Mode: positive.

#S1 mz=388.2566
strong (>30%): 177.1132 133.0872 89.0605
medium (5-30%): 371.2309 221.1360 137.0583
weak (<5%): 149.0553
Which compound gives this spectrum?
Neutral losses: NH3 to 371.2309. [M+NH4]+ of C16H34O9, probably Octaethylene glycol, OCCOCCOCCOCCOCCOCCOCCOCCO. RT = 2.8 min.
Ranked candidates for C16H34O9 [M+NH4]+: Octaethylene glycol, OCCOCCOCCOCCOCCOCCOCCOCCO, p=90% | something else, p=10%

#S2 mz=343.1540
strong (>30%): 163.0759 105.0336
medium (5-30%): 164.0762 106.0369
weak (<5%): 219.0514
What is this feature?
[M+H]+ of C20H22O5; best candidate, uncertain: Di(propylene glycol) dibenzoate, CC(COCC(C)OC(=O)c1ccccc1)OC(=O)c1ccccc1. Class: Benzene and substituted derivatives. RT = 0.6 min.
Ranked candidates for C20H22O5 [M+H]+: Di(propylene glycol) dibenzoate, CC(COCC(C)OC(=O)c1ccccc1)OC(=O)c1ccccc1, p=61% | 2-(2-benzoyloxypropoxy)propyl benzoate, CC(COC(=O)c1ccccc1)OCC(C)OC(=O)c1ccccc1, p=11% | 3-(3-benzoyloxypropoxy)propyl benzoate, O=C(OCCCOCCCOC(=O)c1ccccc1)c1ccccc1, p=10% | 2-(1-benzoyloxypropan-2-yloxy)propyl benzoate, CC(COC(=O)c1ccccc1)OC(C)COC(=O)c1ccccc1, p=9% | something else, p=9%

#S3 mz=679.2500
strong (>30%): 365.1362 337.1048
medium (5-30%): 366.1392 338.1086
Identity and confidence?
Tentative formulas, best first: C29H43O18+, score 0.08. RT = 0.7 min

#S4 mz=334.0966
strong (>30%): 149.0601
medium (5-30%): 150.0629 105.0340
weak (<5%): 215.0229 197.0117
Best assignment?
Unknown. RT = 2.0 min

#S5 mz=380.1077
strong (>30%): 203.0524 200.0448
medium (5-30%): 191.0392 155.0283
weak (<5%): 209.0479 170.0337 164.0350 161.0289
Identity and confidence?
Neutral losses: C6H12O6 to 200.0448. Tentative formulas, best first: C20H18N3O3S+, score 0.26; C16H18N3O8+, score 0.22. RT = 0.3 min

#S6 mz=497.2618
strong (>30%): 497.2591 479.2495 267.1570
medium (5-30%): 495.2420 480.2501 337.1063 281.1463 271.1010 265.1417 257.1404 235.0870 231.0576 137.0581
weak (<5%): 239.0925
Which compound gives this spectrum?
Neutral losses: H2O to 479.2495. Tentative formulas, best first: C23H37N4O8+, score 0.23; C26H38N2NaO6+, score 0.18. RT = 3.1 min

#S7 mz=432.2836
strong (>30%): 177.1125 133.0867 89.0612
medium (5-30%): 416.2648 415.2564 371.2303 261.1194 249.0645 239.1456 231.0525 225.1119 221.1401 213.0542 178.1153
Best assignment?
Neutral losses: NH3 to 415.2564. [M+NH4]+ of C18H38O10, probably Nonaethylene glycol, OCCOCCOCCOCCOCCOCCOCCOCCOCCO. RT = 3.0 min.
Ranked candidates for C18H38O10 [M+NH4]+: Nonaethylene glycol, OCCOCCOCCOCCOCCOCCOCCOCCOCCO, p=84% | something else, p=16%

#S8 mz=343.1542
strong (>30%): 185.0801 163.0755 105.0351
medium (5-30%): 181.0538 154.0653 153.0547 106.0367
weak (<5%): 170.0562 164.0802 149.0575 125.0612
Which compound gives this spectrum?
[M+H]+ of C20H22O5; best candidate, uncertain: Di(propylene glycol) dibenzoate, CC(COCC(C)OC(=O)c1ccccc1)OC(=O)c1ccccc1. Class: Benzene and substituted derivatives. RT = 2.3 min.
Ranked candidates for C20H22O5 [M+H]+: Di(propylene glycol) dibenzoate, CC(COCC(C)OC(=O)c1ccccc1)OC(=O)c1ccccc1, p=58% | 2-(2-benzoyloxypropoxy)propyl benzoate, CC(COC(=O)c1ccccc1)OCC(C)OC(=O)c1ccccc1, p=11% | 3-(3-benzoyloxypropoxy)propyl benzoate, O=C(OCCCOCCCOC(=O)c1ccccc1)c1ccccc1, p=10% | 2-(1-benzoyloxypropan-2-yloxy)propyl benzoate, CC(COC(=O)c1ccccc1)OC(C)COC(=O)c1ccccc1, p=9% | something else, p=12%

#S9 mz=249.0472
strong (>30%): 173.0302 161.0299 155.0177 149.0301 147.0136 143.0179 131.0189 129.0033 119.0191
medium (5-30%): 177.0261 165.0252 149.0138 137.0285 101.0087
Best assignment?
Tentative formulas, best first: C6H9N4O7+, score 0.16. RT = 0.2 min

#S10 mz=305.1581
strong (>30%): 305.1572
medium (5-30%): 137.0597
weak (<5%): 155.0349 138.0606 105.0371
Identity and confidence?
[M+Na]+ of C12H26O7, probably Hexaethylene glycol, OCCOCCOCCOCCOCCOCCO. Another ion of the same compound would help confirm this. RT = 2.0 min

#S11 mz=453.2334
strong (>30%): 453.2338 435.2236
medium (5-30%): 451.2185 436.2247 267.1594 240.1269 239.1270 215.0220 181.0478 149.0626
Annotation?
Neutral losses: H2O to 435.2236. Likely formula C19H34N4O7 ([M+Na]+, ion C19H34N4NaO7+). Another ion of the same compound would help confirm this. RT = 2.9 min

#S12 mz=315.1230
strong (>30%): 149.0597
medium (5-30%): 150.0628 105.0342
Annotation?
[M+H]+ of C18H18O5; best candidate, uncertain: Diethylene glycol dibenzoate, O=C(OCCOCCOC(=O)c1ccccc1)c1ccccc1. RT = 1.7 min.
Ranked candidates for C18H18O5 [M+H]+: Diethylene glycol dibenzoate, O=C(OCCOCCOC(=O)c1ccccc1)c1ccccc1, p=56% | something else, p=44%

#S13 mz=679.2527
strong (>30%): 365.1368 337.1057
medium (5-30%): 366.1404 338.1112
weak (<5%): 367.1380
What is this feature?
Tentative formulas, best first: C40H39O10+, score 0.12. RT = 1.7 min

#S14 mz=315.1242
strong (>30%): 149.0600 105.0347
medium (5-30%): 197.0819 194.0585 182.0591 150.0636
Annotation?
Likely Diethylene glycol dibenzoate, O=C(OCCOCCOC(=O)c1ccccc1)c1ccccc1 or a close isomer (C18H18O5, [M+H]+). RT = 2.5 min.
Ranked candidates for C18H18O5 [M+H]+: Diethylene glycol dibenzoate, O=C(OCCOCCOC(=O)c1ccccc1)c1ccccc1, p=48% | something else, p=52%

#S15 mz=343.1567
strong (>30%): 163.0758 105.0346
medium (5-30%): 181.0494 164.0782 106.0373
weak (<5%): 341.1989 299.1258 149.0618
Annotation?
[M+H]+ of C20H22O5; best candidate, uncertain: Di(propylene glycol) dibenzoate, CC(COCC(C)OC(=O)c1ccccc1)OC(=O)c1ccccc1. Class: Benzene and substituted derivatives. RT = 2.9 min.
Ranked candidates for C20H22O5 [M+H]+: Di(propylene glycol) dibenzoate, CC(COCC(C)OC(=O)c1ccccc1)OC(=O)c1ccccc1, p=60% | 2-(2-benzoyloxypropoxy)propyl benzoate, CC(COC(=O)c1ccccc1)OCC(C)OC(=O)c1ccccc1, p=11% | 3-(3-benzoyloxypropoxy)propyl benzoate, O=C(OCCCOCCCOC(=O)c1ccccc1)c1ccccc1, p=10% | 2-(1-benzoyloxypropan-2-yloxy)propyl benzoate, CC(COC(=O)c1ccccc1)OC(C)COC(=O)c1ccccc1, p=9% | something else, p=10%

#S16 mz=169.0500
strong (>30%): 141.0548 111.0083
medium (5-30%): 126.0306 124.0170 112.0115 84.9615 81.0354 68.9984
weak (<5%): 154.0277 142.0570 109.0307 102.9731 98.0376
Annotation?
Neutral losses: CO to 141.0548. [M+H]+ of C8H8O4; best candidate, uncertain: 2,6-Dimethoxyquinone, COC1=CC(=O)C=C(OC)C1=O. Class: Organooxygen compounds. RT = 1.7 min.
Ranked candidates for C8H8O4 [M+H]+: 2,6-Dimethoxyquinone, COC1=CC(=O)C=C(OC)C1=O, p=60% | 2,5-Dimethoxy-1,4-benzoquinone, COC1=CC(=O)C(OC)=CC1=O, p=14% | 4,5-dimethoxycyclohexa-3,5-diene-1,2-dione, COC1=CC(=O)C(=O)C=C1OC, p=5% | 3,5-dimethoxycyclohexa-3,5-diene-1,2-dione, COC1=CC(=O)C(=O)C(OC)=C1, p=4% | something else, p=17%

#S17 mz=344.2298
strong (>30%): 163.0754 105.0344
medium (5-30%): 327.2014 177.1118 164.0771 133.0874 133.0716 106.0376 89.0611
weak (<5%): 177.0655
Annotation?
[M+NH4]+ of C14H30O8, probably heptaethylene glycol, OCCOCCOCCOCCOCCOCCOCCO. Class: Organooxygen compounds. RT = 2.6 min.
Ranked candidates for C14H30O8 [M+NH4]+: heptaethylene glycol, OCCOCCOCCOCCOCCOCCOCCO, p=88% | something else, p=12%

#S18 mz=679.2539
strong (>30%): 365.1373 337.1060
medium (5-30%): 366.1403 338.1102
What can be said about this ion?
Tentative formulas, best first: C40H39O10+, score 0.17. RT = 2.3 min

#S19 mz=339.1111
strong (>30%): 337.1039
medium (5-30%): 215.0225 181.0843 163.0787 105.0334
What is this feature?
[M+Na]+ of C18H18O5; best candidate, uncertain: Diethylene glycol dibenzoate, O=C(OCCOCCOC(=O)c1ccccc1)c1ccccc1. The selected precursor is its M+2 isotope peak. RT = 1.4 min

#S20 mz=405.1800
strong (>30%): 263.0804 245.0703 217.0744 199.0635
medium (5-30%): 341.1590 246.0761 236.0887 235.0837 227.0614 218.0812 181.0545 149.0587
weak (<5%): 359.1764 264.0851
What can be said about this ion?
Tentative formulas, best first: C16H29N4O6S+, score 0.10. RT = 1.0 min

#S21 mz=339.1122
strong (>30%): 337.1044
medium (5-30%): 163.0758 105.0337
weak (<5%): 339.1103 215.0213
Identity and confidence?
[M+Na]+ of C18H18O5; best candidate, uncertain: Diethylene glycol dibenzoate, O=C(OCCOCCOC(=O)c1ccccc1)c1ccccc1. The selected precursor is its M+2 isotope peak. RT = 0.2 min

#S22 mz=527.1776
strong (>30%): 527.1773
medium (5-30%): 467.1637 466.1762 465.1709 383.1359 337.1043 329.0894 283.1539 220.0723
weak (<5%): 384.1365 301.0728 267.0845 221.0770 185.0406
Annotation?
Likely formula C22H32O13 ([M+Na]+, ion C22H32NaO13+). Class: Saccharolipids. A better scan would help confirm this. RT = 2.8 min.
Ranked candidates for C22H32O13 [M+Na]+: COc1cc(CC(O)CO)ccc1OC1OC(COC(=O)CC(C)(O)CC(=O)O)C(O)C(O)C1O (in silico), p=15% | something else, p=85%

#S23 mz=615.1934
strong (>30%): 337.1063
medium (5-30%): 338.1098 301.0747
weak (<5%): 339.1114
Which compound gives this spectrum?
Ion formula probably C26H40NaO11S2+. Another ion of the same compound would help confirm this. RT = 2.6 min

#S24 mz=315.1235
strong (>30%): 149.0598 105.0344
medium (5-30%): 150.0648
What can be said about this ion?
[M+H]+ of C18H18O5; best candidate, uncertain: Diethylene glycol dibenzoate, O=C(OCCOCCOC(=O)c1ccccc1)c1ccccc1. RT = 2.1 min.
Ranked candidates for C18H18O5 [M+H]+: Diethylene glycol dibenzoate, O=C(OCCOCCOC(=O)c1ccccc1)c1ccccc1, p=56% | something else, p=44%

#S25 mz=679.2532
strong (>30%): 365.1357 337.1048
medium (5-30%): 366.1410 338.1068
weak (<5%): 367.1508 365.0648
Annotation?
Tentative formulas, best first: C40H39O10+, score 0.18. RT = 1.2 min

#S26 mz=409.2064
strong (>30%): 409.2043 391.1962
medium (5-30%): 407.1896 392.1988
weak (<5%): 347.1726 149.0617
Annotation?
Neutral losses: H2O to 391.1962. Tentative formulas, best first: C23H26FN4O2+, score 0.52. If right, neutral C23H25FN4O2, [M+H]+. RT = 2.7 min

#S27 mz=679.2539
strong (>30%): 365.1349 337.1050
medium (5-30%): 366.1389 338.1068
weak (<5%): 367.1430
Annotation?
Tentative formulas, best first: C33H43O15+, score 0.09. RT = 0.1 min

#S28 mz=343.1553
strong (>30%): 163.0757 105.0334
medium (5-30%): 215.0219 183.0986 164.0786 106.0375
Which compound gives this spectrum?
[M+H]+ of C20H22O5; best candidate, uncertain: Di(propylene glycol) dibenzoate, CC(COCC(C)OC(=O)c1ccccc1)OC(=O)c1ccccc1. RT = 1.2 min.
Ranked candidates for C20H22O5 [M+H]+: Di(propylene glycol) dibenzoate, CC(COCC(C)OC(=O)c1ccccc1)OC(=O)c1ccccc1, p=60% | 2-(2-benzoyloxypropoxy)propyl benzoate, CC(COC(=O)c1ccccc1)OCC(C)OC(=O)c1ccccc1, p=11% | 3-(3-benzoyloxypropoxy)propyl benzoate, O=C(OCCCOCCCOC(=O)c1ccccc1)c1ccccc1, p=10% | 2-(1-benzoyloxypropan-2-yloxy)propyl benzoate, CC(COC(=O)c1ccccc1)OC(C)COC(=O)c1ccccc1, p=9% | something else, p=10%

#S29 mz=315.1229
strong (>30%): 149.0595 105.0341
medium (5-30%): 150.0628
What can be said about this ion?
[M+H]+ of C18H18O5; best candidate, uncertain: Diethylene glycol dibenzoate, O=C(OCCOCCOC(=O)c1ccccc1)c1ccccc1. RT = 0.0 min.
Ranked candidates for C18H18O5 [M+H]+: Diethylene glycol dibenzoate, O=C(OCCOCCOC(=O)c1ccccc1)c1ccccc1, p=56% | something else, p=44%

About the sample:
Source: Homo sapiens
Instrument: maXis
Preparation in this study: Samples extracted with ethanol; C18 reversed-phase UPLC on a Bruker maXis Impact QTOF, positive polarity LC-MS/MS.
Method: C18 RP-UPLC maXis Impact positive mode
Material: skin swab
Clinical group: healthy late preterm infant
Keywords: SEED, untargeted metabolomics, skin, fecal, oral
